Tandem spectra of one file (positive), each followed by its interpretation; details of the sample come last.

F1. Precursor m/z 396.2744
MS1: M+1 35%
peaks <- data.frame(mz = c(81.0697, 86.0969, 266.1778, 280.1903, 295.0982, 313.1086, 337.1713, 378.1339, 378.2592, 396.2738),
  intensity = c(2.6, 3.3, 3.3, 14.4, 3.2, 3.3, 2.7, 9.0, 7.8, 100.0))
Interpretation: Best ion formula, uncertain: C22H38NO5+. RT = 7.9 min Energy setting: 32.

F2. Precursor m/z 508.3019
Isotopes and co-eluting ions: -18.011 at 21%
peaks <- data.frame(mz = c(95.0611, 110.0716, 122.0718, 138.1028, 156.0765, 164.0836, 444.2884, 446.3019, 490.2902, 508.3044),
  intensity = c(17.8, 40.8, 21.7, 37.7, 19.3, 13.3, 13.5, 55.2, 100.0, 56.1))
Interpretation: Likely formula C26H41N3O7 ([M+H]+, ion C26H42N3O7+). RT = 7.8 min Energy setting: 32.
Peak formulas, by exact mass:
- 508.3044 = precursor
- 490.2902 = C26H40N3O6+ (loss of H2O)
- 446.3019 = C25H40N3O4+ (loss of CH2O3)
- 164.0836 = C10H12O2+•
- 156.0765 = C6H10N3O2+
- 138.1028 = C7H12N3+
- 122.0718 = C6H8N3+
- 110.0716 = C5H8N3+
- 95.0611 = C5H7N2+

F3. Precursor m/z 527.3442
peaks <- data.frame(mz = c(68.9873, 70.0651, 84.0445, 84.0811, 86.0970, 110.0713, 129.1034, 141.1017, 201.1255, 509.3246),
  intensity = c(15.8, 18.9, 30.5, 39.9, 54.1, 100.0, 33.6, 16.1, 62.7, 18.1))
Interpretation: Likely formula C26H46N4O7 ([M+H]+, ion C26H47N4O7+). A better scan would help confirm this. RT = 7.9 min Energy setting: 32.
Peak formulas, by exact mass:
- 201.1255 = C12H15N3+•
- 141.1017 = C7H13N2O+
- 110.0713 = C5H8N3+
- 86.0970 = C5H12N+
- 84.0811 = C5H10N+
- 84.0445 = C4H6NO+
- 70.0651 = C4H8N+

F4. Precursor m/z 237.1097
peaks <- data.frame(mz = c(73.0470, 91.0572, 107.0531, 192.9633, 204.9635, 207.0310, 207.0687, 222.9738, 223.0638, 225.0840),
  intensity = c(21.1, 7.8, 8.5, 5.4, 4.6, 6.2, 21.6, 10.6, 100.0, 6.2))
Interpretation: Reads as siloxane background ion. The spectrum may be mixed. RT = 7.9 min Energy setting: 32.

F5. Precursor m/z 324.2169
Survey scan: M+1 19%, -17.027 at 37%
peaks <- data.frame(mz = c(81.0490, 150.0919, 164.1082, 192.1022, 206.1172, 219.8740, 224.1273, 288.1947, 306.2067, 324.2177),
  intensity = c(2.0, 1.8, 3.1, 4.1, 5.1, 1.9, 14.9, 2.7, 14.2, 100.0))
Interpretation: Ion formula C18H30NO4+; adduct and structure open. RT = 7.9 min Energy setting: 32.

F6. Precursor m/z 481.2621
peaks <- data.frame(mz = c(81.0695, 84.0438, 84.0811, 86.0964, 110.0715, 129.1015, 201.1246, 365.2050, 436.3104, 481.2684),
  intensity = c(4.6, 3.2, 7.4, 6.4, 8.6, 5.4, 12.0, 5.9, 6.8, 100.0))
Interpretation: Low-mass fragments fit 110.0715 C5H8N3+, 86.0964 C5H12N+, 84.0811 C5H10N+, 81.0695 C6H9+. The spectrum may be mixed. RT = 7.9 min Energy setting: 32.

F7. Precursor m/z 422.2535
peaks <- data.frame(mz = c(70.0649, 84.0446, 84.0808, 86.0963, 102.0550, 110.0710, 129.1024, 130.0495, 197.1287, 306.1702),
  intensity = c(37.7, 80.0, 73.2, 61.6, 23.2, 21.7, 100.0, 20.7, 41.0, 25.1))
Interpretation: Best ion formula, uncertain: C23H36NO6+. A better scan would help confirm this. The spectrum may be mixed. RT = 7.8 min Energy setting: 32.
Peak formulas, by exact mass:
- 306.1702 = C17H24NO4+
- 130.0495 = C5H8NO3+
- 102.0550 = C4H8NO2+
- 86.0963 = C5H12N+
- 84.0808 = C5H10N+
- 84.0446 = C4H6NO+
- 70.0649 = C4H8N+

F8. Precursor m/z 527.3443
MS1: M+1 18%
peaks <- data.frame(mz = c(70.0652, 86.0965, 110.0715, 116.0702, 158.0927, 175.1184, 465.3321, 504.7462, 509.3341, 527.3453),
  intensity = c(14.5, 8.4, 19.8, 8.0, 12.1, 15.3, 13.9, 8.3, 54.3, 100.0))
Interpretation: Best ion formula, uncertain: C26H47N4O7+. RT = 7.8 min Energy setting: 32.
Peak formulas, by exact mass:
- 527.3453 = precursor
- 509.3341 = C26H45N4O6+ (loss of H2O)
- 175.1184 = C6H15N4O2+
- 158.0927 = C6H12N3O2+
- 116.0702 = C5H10NO2+
- 110.0715 = C5H8N3+
- 86.0965 = C5H12N+
- 70.0652 = C4H8N+

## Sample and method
Mass spectrometer: Thermo Q Exactive HF-X Orbitrap
Run type: pooled QC
Sample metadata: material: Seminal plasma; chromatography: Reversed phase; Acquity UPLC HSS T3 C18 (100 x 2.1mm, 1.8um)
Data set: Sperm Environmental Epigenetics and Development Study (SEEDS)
